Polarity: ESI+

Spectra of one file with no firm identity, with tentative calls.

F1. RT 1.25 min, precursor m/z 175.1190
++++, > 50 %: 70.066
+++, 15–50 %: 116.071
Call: Likely Arginine, NC(N)=NCCCC(N)C(=O)O (C6H14N4O2, [M+H]+). Class: Carboxylic acids and derivatives.
Chance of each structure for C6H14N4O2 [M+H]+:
Arginine, NC(N)=NCCCC(N)C(=O)O (0.78)
something else (0.22)
Fragment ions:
70.066: C4H8N+
116.071: C5H10NO2+ (*CCCC(N)C(=O)O)

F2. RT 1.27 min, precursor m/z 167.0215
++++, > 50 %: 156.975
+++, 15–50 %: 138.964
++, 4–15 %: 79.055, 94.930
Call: Reads as inorganic or metal-containing ion.

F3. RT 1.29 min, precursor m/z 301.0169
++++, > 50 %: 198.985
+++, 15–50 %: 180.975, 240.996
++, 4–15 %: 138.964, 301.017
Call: Reads as inorganic or metal-containing ion.

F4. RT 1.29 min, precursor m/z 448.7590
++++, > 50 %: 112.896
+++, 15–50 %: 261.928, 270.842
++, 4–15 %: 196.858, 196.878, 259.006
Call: Reads as inorganic or metal-containing ion.

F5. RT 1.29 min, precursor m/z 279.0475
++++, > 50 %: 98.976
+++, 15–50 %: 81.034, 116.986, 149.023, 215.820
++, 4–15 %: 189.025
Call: Reads as inorganic or metal-containing ion.

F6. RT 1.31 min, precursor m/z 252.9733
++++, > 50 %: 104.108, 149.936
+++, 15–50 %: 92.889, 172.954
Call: Reads as inorganic or metal-containing ion.

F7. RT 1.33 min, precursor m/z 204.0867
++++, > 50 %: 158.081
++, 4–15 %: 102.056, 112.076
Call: The ion is C8H14NO5+.
Fragment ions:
102.056: C4H8NO2+
112.076: C6H10NO+ (C2H4O4 lost)
158.081: C7H12NO3+ (CH2O2 lost)

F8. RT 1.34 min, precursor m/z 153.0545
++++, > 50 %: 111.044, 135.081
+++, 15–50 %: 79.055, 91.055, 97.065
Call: Ion C8H9O3+, likely [M+H]+ of C8H8O3; structure open.
Chance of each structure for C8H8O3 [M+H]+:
4-acetoxyphenol, CC(=O)Oc1ccc(O)cc1 (0.26)
5-(2-oxopropyl)furan-2-carbaldehyde, CC(=O)Cc1ccc(C=O)o1 (0.03)
something else (0.71)
Fragment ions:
79.055: C6H7+ (C2H2O3 lost)
91.055: C7H7+ (CH2O3 lost)
97.065: C6H9O+ (C2O2 lost)
111.044: C6H7O2+ (C2H2O lost)

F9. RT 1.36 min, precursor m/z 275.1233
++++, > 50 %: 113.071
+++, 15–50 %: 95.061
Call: Ion C11H19N2O6+, likely [M+H]+ of C11H18N2O6; structure open. Class: Organooxygen compounds.
Chance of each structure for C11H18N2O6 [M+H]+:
OCC1OC(OCCc2cnc[nH]2)C(O)C(O)C1O (in silico) (0.20)
something else (0.80)
Fragment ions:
95.061: C5H7N2+
113.071: C5H9N2O+

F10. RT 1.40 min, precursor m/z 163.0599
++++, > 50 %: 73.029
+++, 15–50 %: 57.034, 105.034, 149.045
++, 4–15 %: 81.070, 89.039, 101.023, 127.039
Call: Ion formula probably C6H11O5+.
Fragment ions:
57.034: C3H5O+
73.029: C3H5O2+ (C3H6O3 lost)
101.023: C4H5O3+ (C2H6O2 lost)
127.039: C6H7O3+ (2 H2O lost)
149.045: C5H9O5+ (CH2 lost)

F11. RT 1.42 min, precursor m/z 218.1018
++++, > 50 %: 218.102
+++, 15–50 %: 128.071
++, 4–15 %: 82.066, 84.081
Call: Ion C9H16NO5+, likely [M+H]+ of C9H15NO5; structure open.
Fragment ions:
82.066: C5H8N+
84.081: C5H10N+
128.071: C6H10NO2+ (C3H6O3 lost)
218.102: precursor

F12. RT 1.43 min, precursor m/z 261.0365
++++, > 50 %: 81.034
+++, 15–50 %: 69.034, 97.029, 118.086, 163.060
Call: Ion formula probably C6H14O9P+.
Fragment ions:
69.034: C4H5O+
81.034: C5H5O+
97.029: C5H5O2+
163.060: C6H11O5+ (H3PO4 lost)

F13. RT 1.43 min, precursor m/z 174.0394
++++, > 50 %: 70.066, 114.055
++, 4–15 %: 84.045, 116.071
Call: Ion formula probably C6H8NO5+.
Chance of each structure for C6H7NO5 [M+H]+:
O=C1OOOC(=O)N2CCCC12 (0.18)
something else (0.82)
Fragment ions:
84.045: C4H6NO+ (C2H2O4 lost)

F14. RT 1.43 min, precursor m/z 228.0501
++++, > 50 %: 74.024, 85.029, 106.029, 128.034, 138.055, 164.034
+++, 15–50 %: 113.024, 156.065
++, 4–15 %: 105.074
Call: Ion formula probably C9H10NO6+.
Chance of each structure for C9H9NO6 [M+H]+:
Stizolobic acid, NC(Cc1cc(C(=O)O)oc(=O)c1)C(=O)O (0.43)
something else (0.57)
Fragment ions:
74.024: C2H4NO2+
85.029: C4H5O2+
106.029: C6H4NO+
113.024: C5H5O3+
128.034: C5H6NO3+
138.055: C7H8NO2+ (C2H2O4 lost)
156.065: C7H10NO3+ (C2O3 lost)
164.034: C8H6NO3+ (CH2O2 + H2O lost)

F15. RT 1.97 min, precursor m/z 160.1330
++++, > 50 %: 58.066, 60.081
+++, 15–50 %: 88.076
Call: The ion is C8H18NO2+.
Fragment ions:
58.066: C3H8N+
60.081: C3H10N+
88.076: C4H10NO+ (C4H8O lost)
